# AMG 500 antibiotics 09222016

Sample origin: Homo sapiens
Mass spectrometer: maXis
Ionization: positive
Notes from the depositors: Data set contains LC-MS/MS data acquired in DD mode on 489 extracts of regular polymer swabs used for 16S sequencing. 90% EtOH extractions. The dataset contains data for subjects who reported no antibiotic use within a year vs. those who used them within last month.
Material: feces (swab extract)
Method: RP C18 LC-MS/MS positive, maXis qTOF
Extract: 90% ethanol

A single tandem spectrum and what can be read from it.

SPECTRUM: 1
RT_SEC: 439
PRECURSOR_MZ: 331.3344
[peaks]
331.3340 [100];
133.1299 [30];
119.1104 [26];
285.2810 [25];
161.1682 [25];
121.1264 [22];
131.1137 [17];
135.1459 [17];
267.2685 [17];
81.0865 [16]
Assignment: No confident formula. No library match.
